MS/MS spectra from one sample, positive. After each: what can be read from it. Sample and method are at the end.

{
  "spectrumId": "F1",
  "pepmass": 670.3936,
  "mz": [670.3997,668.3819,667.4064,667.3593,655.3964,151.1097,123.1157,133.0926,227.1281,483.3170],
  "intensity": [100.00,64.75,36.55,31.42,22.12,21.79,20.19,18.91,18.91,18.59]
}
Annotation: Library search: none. Formula: undetermined. Eluted at 5.6 min.

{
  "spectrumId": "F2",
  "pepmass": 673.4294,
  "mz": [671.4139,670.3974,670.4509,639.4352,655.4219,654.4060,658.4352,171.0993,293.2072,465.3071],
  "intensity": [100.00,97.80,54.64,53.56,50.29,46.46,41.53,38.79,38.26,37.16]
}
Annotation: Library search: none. Formula: undetermined. Eluted at 5.6 min.

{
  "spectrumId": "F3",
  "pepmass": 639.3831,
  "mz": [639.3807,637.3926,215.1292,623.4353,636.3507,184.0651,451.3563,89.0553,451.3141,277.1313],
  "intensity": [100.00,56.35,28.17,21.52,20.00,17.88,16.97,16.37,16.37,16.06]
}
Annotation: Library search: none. Formula: undetermined. Eluted at 5.9 min.

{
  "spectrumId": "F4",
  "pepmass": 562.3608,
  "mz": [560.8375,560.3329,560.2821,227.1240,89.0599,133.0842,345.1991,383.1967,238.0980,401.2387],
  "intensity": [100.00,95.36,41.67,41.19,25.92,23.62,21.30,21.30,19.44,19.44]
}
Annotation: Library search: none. Formula: undetermined. Small ions: 89.0599 C4H9O2+. Eluted at 6.0 min.

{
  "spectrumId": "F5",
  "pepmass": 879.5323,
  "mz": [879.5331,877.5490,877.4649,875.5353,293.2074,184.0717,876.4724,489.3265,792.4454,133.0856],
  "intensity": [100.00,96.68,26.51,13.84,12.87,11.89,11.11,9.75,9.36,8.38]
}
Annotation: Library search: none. Formula: undetermined. Small ions: 133.0856 C6H13O3+. Eluted at 6.0 min.

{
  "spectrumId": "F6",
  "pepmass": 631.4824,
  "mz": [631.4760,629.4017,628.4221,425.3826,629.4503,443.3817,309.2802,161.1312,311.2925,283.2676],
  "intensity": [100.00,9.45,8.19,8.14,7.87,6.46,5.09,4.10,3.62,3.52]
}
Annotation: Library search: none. Formula: undetermined. Eluted at 7.7 min.

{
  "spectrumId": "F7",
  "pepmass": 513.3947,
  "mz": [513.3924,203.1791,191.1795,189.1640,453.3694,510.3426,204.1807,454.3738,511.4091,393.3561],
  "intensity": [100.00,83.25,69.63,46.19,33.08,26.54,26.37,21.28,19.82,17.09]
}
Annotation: Ion formula probably C33H53O4+. Eluted at 7.8 min.
